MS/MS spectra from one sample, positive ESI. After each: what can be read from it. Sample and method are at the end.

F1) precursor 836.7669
[563.562,100]
[537.525,96]
[577.541,61]
[551.540,27] [C36H71O3+]
[549.547,16]
[819.814,16]
[565.555,12] [C37H73O3+]
[591.580,10]
[535.554,4]
Annotation: Best ion formula, uncertain: C52H102NO6+. Retention time: 1683 s.

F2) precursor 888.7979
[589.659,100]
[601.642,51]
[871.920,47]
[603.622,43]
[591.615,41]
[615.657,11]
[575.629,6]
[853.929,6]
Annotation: Best ion formula, uncertain: C56H106NO6+. This scan alone may not settle the call. Retention time: 1679 s.

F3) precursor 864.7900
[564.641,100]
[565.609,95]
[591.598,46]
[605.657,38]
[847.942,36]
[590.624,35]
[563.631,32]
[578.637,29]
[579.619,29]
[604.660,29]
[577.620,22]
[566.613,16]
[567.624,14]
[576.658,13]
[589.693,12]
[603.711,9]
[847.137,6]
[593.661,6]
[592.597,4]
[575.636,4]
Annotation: The ion is C54H104NO6+. What was isolated is the M+2 isotope of that ion. Retention time: 1679 s.

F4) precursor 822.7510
[549.558,100] [C37H73O2+]
[523.544,89] [C35H71O2+]
[577.572,61]
[551.518,17]
[805.774,12]
[521.629,3]
Annotation: Ion C51H100NO6+, likely [M+NH4]+ of C51H96O6; structure open. Class: Glycerolipids. This scan alone may not settle the call. Retention time: 1661 s.

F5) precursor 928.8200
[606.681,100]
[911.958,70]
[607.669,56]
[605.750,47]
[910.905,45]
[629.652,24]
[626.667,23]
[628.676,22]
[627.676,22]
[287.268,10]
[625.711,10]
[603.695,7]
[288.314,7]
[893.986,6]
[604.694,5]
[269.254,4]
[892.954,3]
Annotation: The ion is C59H108NO6+. What was isolated is the M+2 isotope of that ion. Retention time: 1690 s.

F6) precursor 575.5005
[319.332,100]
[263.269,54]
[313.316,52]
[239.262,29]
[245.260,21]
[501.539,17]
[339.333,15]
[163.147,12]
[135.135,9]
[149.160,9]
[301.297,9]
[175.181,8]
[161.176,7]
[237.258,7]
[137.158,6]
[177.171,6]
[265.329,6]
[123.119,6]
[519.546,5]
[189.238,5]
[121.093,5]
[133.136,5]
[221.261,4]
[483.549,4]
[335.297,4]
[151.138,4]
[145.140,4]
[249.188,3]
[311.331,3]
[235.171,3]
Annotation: The ion is C37H67O4+. This scan alone may not settle the call. Retention time: 1673 s.

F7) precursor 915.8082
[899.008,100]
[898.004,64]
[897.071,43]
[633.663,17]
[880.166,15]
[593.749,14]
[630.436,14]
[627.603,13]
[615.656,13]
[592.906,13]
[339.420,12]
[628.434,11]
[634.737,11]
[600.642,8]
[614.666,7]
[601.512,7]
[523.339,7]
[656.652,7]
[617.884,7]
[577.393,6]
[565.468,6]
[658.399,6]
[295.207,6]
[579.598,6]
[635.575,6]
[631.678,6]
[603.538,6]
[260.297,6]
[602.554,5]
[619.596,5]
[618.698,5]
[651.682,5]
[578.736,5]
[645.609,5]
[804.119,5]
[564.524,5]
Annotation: Best ion formula, uncertain: C57H107N2O6+. Another ion of the same compound would help confirm this. Much of the strong signal is not assigned to this ion. Retention time: 1665 s.

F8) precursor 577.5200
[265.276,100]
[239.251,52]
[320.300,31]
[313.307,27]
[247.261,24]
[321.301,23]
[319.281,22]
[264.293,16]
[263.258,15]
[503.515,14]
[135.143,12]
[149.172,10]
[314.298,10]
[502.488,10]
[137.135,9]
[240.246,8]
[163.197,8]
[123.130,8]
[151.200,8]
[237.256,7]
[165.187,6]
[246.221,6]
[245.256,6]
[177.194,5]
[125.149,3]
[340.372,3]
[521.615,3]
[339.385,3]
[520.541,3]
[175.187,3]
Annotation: The ion is C37H69O4+. This scan alone may not settle the call. Retention time: 1665 s.

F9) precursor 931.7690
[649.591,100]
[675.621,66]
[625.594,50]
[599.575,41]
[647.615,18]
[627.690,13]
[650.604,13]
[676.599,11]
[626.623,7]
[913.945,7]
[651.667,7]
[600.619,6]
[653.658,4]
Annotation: The ion is C59H104NaO6+. This scan alone may not settle the call. Retention time: 1684 s.

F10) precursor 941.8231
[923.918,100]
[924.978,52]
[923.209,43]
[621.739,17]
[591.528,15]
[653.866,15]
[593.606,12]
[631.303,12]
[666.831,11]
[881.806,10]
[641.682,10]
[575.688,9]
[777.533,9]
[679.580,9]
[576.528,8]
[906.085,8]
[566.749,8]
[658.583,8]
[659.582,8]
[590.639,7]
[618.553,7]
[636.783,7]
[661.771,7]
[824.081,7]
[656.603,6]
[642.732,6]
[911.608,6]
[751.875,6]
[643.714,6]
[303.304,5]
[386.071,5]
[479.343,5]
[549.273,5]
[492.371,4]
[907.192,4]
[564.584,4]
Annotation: Best ion formula, uncertain: C59H109N2O6+. Another ion of the same compound would help confirm this. Retention time: 1669 s.

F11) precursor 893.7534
[611.626,100]
[623.666,98] [C42H87O2+]
[613.665,77] [C44H85+]
[625.648,21] [C41H85O3+]
[637.648,16] [C42H85O3+]
[612.620,11] [C43H80O+•]
[597.626,9]
[591.678,8] [C42H87+]
[589.679,8]
[624.647,7]
[601.671,6]
[614.727,6]
[609.621,6]
Annotation: The ion is C56H102NaO6+. Class: Glycerolipids. This scan alone may not settle the call. Retention time: 1683 s.

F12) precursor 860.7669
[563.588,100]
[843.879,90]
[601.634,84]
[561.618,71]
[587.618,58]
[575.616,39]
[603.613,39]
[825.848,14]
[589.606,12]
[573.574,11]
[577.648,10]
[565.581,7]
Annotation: Best ion formula, uncertain: C54H102NO6+. Retention time: 1657 s.

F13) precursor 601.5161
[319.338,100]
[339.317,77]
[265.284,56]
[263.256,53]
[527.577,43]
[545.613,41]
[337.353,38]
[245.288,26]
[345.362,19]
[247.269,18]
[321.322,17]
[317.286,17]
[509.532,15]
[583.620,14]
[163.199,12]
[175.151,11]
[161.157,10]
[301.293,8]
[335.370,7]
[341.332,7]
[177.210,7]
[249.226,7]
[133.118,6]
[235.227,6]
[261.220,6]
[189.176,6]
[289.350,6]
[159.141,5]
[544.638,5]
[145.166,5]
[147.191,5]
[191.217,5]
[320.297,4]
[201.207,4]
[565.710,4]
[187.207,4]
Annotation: Best ion formula, uncertain: C39H69O4+. This scan alone may not settle the call. Retention time: 1675 s.

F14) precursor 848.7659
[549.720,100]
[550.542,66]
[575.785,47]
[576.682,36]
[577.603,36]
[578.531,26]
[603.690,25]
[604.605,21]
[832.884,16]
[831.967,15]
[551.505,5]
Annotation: The ion is C53H102NO6+. This scan alone may not settle the call. Retention time: 1660 s.

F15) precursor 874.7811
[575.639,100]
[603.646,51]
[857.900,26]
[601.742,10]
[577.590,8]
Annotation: Best ion formula, uncertain: C55H104NO6+. Retention time: 1661 s.

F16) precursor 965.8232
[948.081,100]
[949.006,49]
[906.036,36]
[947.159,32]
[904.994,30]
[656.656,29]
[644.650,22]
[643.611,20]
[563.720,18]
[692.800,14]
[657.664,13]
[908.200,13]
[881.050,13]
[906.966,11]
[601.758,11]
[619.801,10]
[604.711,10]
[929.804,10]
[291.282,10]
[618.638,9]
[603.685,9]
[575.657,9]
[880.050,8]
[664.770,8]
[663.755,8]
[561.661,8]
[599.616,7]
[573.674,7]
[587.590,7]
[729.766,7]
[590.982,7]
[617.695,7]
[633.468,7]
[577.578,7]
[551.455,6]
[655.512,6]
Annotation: Best ion formula, uncertain: C61H109N2O6+. Another ion of the same compound would help confirm this. Retention time: 1657 s.

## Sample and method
Acquired on: LTQ Velos ETD
This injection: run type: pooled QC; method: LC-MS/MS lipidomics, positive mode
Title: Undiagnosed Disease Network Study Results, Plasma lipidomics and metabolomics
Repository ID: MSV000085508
